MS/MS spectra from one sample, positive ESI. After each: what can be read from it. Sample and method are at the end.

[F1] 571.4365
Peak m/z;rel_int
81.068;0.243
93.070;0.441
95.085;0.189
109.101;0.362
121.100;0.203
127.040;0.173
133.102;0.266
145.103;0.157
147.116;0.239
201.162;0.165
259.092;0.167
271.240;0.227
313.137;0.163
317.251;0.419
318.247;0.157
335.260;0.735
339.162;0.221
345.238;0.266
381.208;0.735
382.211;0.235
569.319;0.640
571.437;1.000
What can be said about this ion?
Small ions: 147.116 C11H15+, 121.100 C9H13+, 95.085 C7H11+, 93.070 C7H9+. No confident formula. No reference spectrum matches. Observed at 11.4 min.

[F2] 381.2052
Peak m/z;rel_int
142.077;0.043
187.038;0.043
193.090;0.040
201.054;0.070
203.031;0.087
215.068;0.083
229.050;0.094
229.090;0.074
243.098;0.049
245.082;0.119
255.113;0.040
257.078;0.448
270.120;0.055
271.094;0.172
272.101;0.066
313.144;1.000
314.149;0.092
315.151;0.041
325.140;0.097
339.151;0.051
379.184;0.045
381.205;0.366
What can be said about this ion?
Ion formula probably C24H29O4+. This scan alone may not settle the call. Observed at 11.3 min.

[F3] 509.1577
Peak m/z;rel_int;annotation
139.170;0.060;
188.977;0.069;
205.088;0.074;
247.098;0.052;
251.070;0.270;C16H11O3+
252.079;0.081;
256.259;0.100;
261.093;0.046;
265.081;0.097;
266.088;0.068;
267.120;0.114;
271.175;0.052;
281.079;1.000;C17H13O4+
282.080;0.157;
299.091;0.215;
300.101;0.076;
351.212;0.061;
468.100;0.046;
469.316;0.046;
507.177;0.318;
507.230;0.108;
507.392;0.052;
What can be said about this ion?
Ion formula probably C31H25O7+. Confidence 0.57. Observed at 11.4 min.
Structure candidates for C31H24O7 [M+H]+, most likely first: CC(C)(c1ccc(Oc2ccc3c(c2)C(=O)OC3=O)cc1)c1ccc(Oc2ccc3c(c2)C(O)OC3)cc1 0.19 | Cc1cc(Oc2ccc(C(C)(C)c3ccc(Oc4ccc5c(c4)C(=O)OC5=O)cc3)cc2)ccc1C(=O)O 0.04 | other 0.77

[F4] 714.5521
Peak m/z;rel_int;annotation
121.100;0.033;
233.226;0.024;
245.226;0.018;
250.252;0.114;C17H32N+
262.252;1.000;C18H32N+
263.257;0.223;
272.259;0.019;
280.263;0.124;
281.268;0.033;
322.108;0.017;
338.101;0.020;
339.108;0.020;
516.478;0.162;
517.486;0.060;
518.494;0.039;
534.487;0.459;C34H64NO3+
535.494;0.151;
536.495;0.021;
696.544;0.463;
697.543;0.236;C40H75NO8+•
698.547;0.057;
712.473;0.017;
Which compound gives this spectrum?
Tentatively the lipid HexCer 34:2;O3 (C40H75NO9, [M+H]+). Confidence 0.52. Observed at 11.4 min.

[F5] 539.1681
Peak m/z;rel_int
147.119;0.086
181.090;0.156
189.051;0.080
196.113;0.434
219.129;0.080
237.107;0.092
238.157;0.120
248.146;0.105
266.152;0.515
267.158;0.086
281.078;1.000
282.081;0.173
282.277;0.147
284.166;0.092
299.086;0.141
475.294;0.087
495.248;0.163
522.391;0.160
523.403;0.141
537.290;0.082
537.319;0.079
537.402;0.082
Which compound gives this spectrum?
Composition C30H28NaO8+; not identified further. This scan alone may not settle the call. Observed at 11.4 min.

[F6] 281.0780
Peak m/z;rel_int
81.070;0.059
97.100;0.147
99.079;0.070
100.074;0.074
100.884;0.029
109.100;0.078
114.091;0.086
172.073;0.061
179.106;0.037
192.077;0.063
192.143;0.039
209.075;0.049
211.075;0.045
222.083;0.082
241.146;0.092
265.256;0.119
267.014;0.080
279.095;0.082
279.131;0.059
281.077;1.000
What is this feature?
Small ions: 114.091 C6H12NO+, 109.100 C8H13+, 97.100 C7H13+. No confident formula. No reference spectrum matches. Observed at 11.6 min.

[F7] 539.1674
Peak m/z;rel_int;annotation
121.101;0.048;C9H13+
196.116;0.040;
251.128;0.034;
252.177;0.041;
256.267;0.029;
259.093;0.031;
271.121;0.029;
280.133;0.044;
280.983;0.031;
281.079;1.000;C17H13O4+
282.081;0.179;
282.283;0.052;
283.083;0.040;
299.057;0.029;
299.095;0.109;
313.145;0.072;
325.168;0.029;
327.158;0.034;
497.260;0.059;
537.255;0.041;
537.362;0.055;
537.540;0.070;
What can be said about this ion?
Ion formula probably C30H28NaO8+. Confidence 0.59. Observed at 11.4 min.

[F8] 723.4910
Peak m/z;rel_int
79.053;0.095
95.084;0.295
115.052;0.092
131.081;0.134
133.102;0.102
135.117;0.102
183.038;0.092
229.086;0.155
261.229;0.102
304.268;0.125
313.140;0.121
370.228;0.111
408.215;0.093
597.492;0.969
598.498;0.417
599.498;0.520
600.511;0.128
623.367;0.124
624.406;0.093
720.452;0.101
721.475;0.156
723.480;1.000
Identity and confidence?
Ion formula probably C41H72O8P+. This scan alone may not settle the call. Observed at 11.6 min.

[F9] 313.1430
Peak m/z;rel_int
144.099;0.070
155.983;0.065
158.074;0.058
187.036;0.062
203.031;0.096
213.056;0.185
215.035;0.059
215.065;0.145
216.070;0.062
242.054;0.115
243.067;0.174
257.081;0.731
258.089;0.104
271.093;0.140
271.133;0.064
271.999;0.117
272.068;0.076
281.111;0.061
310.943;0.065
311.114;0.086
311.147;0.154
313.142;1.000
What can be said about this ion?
Likely formula C19H20O4 ([M+H]+, ion C19H21O4+). Observed at 11.6 min.

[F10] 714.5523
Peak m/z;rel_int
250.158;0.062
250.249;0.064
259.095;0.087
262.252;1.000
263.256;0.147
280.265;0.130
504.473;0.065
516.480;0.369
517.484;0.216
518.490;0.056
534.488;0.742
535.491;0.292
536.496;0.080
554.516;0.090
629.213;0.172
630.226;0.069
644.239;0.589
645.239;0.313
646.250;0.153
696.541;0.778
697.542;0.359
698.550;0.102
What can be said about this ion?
Mass differences fit H2O to 696.541, C6H12O6 to 534.488. No confident formula. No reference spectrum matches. Observed at 11.4 min.

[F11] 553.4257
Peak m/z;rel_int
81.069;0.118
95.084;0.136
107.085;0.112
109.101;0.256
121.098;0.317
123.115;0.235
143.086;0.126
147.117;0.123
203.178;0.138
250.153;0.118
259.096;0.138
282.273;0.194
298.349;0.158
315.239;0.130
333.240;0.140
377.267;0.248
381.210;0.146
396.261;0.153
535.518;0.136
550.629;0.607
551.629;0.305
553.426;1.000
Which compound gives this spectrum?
Small ions: 109.101 C8H13+, 107.085 C8H11+, 81.069 C6H9+. No confident formula. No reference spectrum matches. Observed at 11.6 min.

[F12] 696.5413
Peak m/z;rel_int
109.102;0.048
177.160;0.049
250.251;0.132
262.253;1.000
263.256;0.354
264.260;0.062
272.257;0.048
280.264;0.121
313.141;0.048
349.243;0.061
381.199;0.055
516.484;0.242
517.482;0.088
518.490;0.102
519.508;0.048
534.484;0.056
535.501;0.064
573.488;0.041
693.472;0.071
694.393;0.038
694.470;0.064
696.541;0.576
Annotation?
Composition C40H74NO8+; not identified further. This scan alone may not settle the call. Observed at 11.5 min.

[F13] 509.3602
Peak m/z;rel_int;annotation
156.986;0.011;
192.056;0.011;
220.977;0.011;
229.053;0.011;
251.069;0.146;
252.069;0.051;
265.086;0.037;
279.122;0.018;
280.129;0.011;
281.078;0.149;
282.080;0.034;
299.090;0.055;
306.279;0.018;
324.148;0.012;
329.243;0.012;
373.134;0.011;
373.235;1.000;C23H33O4+
374.239;0.240;
375.240;0.012;
450.306;0.017;
507.178;0.018;
509.364;0.026;
What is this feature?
Ion formula probably C31H50NaO4+. Confidence 0.66. Observed at 11.6 min.

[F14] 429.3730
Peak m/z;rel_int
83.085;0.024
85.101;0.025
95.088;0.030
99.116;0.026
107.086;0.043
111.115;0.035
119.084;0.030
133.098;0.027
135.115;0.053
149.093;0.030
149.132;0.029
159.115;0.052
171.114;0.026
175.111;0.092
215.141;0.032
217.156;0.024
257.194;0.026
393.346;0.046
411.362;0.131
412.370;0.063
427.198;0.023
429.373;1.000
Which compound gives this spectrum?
Mass differences fit H2O to 411.362. Small ions: 159.115 C12H15+, 99.116 C7H15+, 83.085 C6H11+. No confident formula. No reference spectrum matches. Observed at 11.4 min.

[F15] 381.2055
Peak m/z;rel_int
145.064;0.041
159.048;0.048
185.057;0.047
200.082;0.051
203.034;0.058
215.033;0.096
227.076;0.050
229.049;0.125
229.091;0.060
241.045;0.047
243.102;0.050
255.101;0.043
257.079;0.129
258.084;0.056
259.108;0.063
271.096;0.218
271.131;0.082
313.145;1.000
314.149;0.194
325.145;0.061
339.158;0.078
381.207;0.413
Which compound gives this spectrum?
Ion formula probably C24H29O4+. This scan alone may not settle the call. Observed at 11.3 min.

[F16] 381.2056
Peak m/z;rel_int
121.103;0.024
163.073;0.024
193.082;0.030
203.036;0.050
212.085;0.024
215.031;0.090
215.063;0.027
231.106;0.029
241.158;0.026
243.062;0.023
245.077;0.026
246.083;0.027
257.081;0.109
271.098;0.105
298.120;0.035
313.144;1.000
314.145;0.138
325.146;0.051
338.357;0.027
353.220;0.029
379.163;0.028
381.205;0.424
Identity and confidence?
Ion formula probably C24H29O4+. This scan alone may not settle the call. Observed at 11.3 min.

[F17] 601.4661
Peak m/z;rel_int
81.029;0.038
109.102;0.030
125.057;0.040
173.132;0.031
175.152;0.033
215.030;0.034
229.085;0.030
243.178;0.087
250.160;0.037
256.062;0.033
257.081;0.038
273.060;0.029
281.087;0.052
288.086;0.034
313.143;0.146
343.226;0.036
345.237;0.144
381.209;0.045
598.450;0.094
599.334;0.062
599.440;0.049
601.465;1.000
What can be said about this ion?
Small ions: 173.132 C13H17+. No confident formula. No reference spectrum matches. Observed at 11.4 min.

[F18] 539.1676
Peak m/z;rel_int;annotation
91.052;0.122;
113.061;0.075;
145.103;0.076;
229.063;0.080;C17H9O+
252.175;0.081;
256.262;0.102;
257.075;0.122;
257.094;0.156;
260.240;0.175;
272.049;0.139;
280.128;0.085;
281.079;1.000;C17H13O4+
282.080;0.370;
282.279;0.129;
299.087;0.319;C15H16NaO5+
300.093;0.107;
313.141;0.153;C19H21O4+
466.323;0.081;
536.373;0.092;
537.338;0.090;
537.372;0.117;
537.531;0.126;
Which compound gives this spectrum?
Composition C30H28NaO8+; not identified further. This scan alone may not settle the call. Confidence 0.91. Observed at 11.6 min.

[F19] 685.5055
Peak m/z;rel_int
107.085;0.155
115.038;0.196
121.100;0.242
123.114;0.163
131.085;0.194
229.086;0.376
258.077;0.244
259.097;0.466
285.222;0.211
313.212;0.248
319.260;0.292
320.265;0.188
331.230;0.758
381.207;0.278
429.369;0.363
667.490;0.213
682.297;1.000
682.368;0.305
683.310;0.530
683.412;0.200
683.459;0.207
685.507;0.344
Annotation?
Small ions: 131.085 C10H11+, 121.100 C9H13+, 107.085 C8H11+. No confident formula. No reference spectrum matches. Observed at 11.5 min.

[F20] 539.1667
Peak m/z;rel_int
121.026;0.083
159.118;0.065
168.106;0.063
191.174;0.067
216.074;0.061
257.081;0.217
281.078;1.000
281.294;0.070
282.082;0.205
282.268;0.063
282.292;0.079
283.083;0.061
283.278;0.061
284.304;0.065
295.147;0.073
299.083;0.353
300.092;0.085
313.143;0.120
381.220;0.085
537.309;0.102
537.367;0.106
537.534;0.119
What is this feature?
Composition C30H28NaO8+; not identified further. Observed at 11.6 min.

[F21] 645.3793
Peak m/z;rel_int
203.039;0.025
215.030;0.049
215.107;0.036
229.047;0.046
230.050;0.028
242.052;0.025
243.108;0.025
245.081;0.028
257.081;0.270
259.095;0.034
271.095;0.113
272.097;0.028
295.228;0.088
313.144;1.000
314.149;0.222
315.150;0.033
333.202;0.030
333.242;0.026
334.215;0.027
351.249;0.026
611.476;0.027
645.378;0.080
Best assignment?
No confident formula. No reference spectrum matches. Observed at 11.6 min.

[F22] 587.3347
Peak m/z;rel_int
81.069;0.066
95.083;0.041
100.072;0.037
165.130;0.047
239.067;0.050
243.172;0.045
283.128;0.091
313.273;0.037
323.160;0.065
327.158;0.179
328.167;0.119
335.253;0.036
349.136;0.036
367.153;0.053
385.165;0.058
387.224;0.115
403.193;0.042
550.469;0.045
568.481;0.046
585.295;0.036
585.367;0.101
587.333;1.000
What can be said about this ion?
Small ions: 81.069 C6H9+. No confident formula. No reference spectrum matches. Observed at 11.3 min.

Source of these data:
Organism: Citrus sinensis
Mass spectrometer: maXis 4G
Study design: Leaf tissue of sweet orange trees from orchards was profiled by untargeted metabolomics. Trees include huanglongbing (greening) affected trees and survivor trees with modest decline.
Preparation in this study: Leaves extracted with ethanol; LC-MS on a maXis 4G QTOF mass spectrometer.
Method: maXis 4G LC-MS
Extract: ethanol
Material: leaf
Title: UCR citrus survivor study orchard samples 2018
